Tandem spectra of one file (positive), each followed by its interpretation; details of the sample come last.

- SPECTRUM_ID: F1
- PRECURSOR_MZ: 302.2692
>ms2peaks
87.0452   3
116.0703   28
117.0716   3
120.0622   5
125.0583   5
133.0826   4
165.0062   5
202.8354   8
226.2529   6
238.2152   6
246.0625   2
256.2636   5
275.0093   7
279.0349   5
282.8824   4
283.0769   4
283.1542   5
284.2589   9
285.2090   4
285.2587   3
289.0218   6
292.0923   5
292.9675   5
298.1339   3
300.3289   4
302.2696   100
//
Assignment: Ion C17H36NO3+, likely [M+H]+ of C17H35NO3; structure open. Retention time: 3.3 min.

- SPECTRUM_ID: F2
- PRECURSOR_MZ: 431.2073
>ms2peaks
112.0445   5
119.0851   18 (C9H11+)
133.0640   100 (C9H9O+)
135.0820   8
147.0650   7 (C6H11O4+)
151.0002   4
151.0685   7
152.0636   5
167.0798   4
172.9433   7
215.0188   6 (C8H7O7+)
226.8708   5
227.1064   6 (C15H15O2+)
264.9951   5
279.0435   5
279.0842   5 (C14H15O6+)
279.1101   6
280.0951   5
280.1239   4
281.1362   11 (C15H21O5+)
286.9921   5
297.1345   34 (C15H21O6+)
322.9633   4
331.2222   4
338.2127   5
339.1096   5
343.0240   5
369.1952   4
370.0165   5
372.2397   5
383.1571   4
392.2604   6
392.8823   8
428.9951   5
429.2488   4
429.3149   4
//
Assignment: Tentative composition C24H31O7+. Confidence 0.55. Retention time: 3.3 min.

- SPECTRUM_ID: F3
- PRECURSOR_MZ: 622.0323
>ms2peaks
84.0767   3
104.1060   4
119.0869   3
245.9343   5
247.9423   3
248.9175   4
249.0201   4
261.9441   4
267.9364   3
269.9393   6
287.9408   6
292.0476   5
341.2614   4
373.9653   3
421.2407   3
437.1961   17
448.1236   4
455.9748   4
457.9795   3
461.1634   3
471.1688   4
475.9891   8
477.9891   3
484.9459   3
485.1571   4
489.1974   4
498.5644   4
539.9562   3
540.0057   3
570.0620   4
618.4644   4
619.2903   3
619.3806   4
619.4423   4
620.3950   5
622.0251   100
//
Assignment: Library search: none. No confident formula. Fragments with one fitting formula: 104.1060 C5H14NO+. Commonly read as 104.1060 (choline), though other structures fit. Retention time: 3.3 min.

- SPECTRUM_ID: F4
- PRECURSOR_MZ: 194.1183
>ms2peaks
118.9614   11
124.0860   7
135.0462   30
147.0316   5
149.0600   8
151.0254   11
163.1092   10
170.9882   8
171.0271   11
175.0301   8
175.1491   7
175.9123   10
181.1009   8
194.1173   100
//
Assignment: Tentative composition C11H16NO2+. This scan alone may not settle the call. Retention time: 3.4 min.

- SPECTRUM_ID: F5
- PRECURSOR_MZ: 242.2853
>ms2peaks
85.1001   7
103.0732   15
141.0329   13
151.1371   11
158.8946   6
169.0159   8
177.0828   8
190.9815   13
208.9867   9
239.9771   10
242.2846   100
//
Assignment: Tentative composition C16H36N+. Retention time: 3.4 min.

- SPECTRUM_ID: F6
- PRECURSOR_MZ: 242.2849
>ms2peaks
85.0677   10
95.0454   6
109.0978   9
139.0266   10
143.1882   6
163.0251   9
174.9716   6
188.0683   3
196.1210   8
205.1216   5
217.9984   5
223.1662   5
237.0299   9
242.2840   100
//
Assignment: Tentative composition C16H36N+. This scan alone may not settle the call. Retention time: 3.5 min.

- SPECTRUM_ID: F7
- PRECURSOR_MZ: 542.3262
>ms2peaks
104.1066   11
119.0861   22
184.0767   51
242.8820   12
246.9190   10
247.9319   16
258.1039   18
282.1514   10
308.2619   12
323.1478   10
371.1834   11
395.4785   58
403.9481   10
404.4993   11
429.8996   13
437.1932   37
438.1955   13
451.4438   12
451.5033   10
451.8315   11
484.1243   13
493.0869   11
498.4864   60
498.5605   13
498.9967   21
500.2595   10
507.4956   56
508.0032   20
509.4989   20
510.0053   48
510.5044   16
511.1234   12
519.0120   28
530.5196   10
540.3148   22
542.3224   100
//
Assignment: Composition C28H49NO7P+; not identified further. This scan alone may not settle the call. Much of the strong signal is not assigned to this ion. Retention time: 3.5 min.

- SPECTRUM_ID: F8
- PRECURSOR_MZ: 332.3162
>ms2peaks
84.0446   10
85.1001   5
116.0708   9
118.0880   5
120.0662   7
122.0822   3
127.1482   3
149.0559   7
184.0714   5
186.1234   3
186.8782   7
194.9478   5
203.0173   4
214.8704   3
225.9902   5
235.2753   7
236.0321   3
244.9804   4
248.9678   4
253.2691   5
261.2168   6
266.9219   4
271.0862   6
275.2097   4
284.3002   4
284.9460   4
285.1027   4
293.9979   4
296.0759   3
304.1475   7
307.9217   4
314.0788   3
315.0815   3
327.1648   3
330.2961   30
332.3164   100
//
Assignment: Tentative composition C19H42NO3+. This scan alone may not settle the call. Retention time: 3.6 min.

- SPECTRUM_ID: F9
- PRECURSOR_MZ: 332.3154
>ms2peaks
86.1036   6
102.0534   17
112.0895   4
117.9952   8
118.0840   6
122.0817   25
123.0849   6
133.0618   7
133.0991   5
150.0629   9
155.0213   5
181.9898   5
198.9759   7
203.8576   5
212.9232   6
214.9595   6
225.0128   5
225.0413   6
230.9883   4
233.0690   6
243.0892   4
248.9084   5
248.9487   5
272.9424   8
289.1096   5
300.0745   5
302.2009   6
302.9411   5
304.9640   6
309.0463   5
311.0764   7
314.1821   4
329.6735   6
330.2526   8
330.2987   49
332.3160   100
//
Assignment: Tentative composition C19H42NO3+. Retention time: 3.7 min.

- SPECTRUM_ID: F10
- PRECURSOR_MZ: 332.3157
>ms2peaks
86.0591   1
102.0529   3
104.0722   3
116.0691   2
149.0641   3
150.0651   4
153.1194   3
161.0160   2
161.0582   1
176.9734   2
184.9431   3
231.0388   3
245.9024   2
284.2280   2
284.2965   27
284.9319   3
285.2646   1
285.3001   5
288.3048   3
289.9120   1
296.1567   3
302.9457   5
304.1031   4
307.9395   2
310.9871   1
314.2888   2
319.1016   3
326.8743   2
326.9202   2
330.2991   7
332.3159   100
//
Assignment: Tentative composition C19H42NO3+. Retention time: 3.7 min.

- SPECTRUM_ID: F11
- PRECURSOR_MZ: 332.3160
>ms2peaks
81.0701   1 (C6H9+)
88.0754   1 (C4H10NO+)
90.9766   1
99.1151   1
118.0848   1
122.0774   1
149.0606   2
151.0957   1
159.0189   1
164.9668   1
166.9572   1
195.0190   1
209.8463   1
217.0348   1
223.9677   1
224.9498   1
229.0009   1
237.0253   1
265.1138   1
280.8788   1
284.2970   13 (C18H38NO+)
284.9371   1
285.3016   6
288.1413   1
293.1113   1
294.9500   1
310.1767   1
310.9015   1
314.3029   1 (C19H40NO2+)
318.8217   1
330.1690   1
330.2263   1
330.2604   1
330.2952   1
330.3392   1
332.3168   100 (precursor)
//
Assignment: Tentative composition C19H42NO3+. Confidence 0.81. Retention time: 3.7 min.

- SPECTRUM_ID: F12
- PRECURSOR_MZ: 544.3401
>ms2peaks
124.9976   6
146.9811   5
184.0081   3
184.0732   100 (C5H15NO4P+)
185.0746   7
395.4832   5
431.9515   3
442.5091   4
498.4901   4
507.4984   13
519.0118   4
526.5170   4
542.3244   8
544.3427   40 (precursor)
//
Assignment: A weak lead: LPC 20:4, C28H50NO7P, [M+H]+. This scan alone may not settle the call. Confidence 0.54. Retention time: 3.7 min.

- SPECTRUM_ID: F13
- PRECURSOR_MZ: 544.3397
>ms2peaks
86.0965   4
124.9992   8 (C2H6O4P+)
184.0732   100 (C5H15NO4P+)
185.0768   8
451.4936   3
498.4948   14
498.9928   5
507.4937   17
507.9979   6
510.0113   5
519.0107   7
519.5076   4
526.5051   5
544.3410   57 (precursor)
//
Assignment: Ion C28H51NO7P+, likely [M+H]+ of C28H50NO7P; structure open. Likely class: Glycerophospholipids. Confidence 0.83. Retention time: 3.8 min.

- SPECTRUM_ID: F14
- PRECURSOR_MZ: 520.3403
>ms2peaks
86.0969   4
88.0387   3
124.9989   3
184.0726   100 (C5H15NO4P+)
185.0765   8
206.8957   3
206.9251   3
230.9467   3
233.0183   3
247.9382   5
337.1877   3
337.2729   11 (C21H37O3+)
338.9049   3
342.9816   5
351.0173   3
358.8681   3
411.3807   4
418.2564   4
420.0458   4
457.1951   3
458.9592   3
463.2453   3
465.5408   4
471.0463   5
489.9519   5
498.4943   5
498.9878   3
501.2969   3
502.3397   4
507.4852   6
507.9957   5
516.4667   3
520.3435   46 (precursor)
//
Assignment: A weak lead: LPC 18:2, C26H50NO7P, [M+H]+. Confidence 0.58. Retention time: 3.8 min.

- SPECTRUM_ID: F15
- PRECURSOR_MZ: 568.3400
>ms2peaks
86.0952   5 (C5H12N+)
104.1080   6 (C5H14NO+)
105.1109   3
124.9997   6 (C2H6O4P+)
146.9812   4
184.0732   100 (C5H15NO4P+)
185.0773   6
265.0526   3
304.1293   3
330.1958   3
478.0050   3
496.1790   4
507.2445   5
509.2640   4
511.2702   3
522.8317   4
541.9353   3
566.3041   5
568.3398   43 (precursor)
//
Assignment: A weak lead: LPC 22:6, C30H50NO7P, [M+H]+. Confidence 0.59. Retention time: 3.8 min.

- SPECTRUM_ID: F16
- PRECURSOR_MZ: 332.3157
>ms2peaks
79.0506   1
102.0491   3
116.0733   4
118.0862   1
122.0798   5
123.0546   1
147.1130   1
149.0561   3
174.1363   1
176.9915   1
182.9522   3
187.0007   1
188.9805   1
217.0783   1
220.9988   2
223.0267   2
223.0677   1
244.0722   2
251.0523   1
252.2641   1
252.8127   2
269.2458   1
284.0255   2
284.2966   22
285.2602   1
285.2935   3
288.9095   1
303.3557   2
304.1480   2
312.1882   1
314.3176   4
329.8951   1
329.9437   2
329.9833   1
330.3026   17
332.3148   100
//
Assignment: Tentative composition C19H42NO3+. Retention time: 3.8 min.

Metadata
Organism or sample type: Mus musculus
MS platform: Bruker impact HD (Q-TOF)
Preparation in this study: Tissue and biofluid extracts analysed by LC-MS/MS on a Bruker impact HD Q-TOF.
Time: embryonic day 17.5
Treatment: saline (vehicle control)
Project: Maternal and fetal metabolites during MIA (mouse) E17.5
Keywords: Microbiome, pregnancy, fetomaternal
Accession: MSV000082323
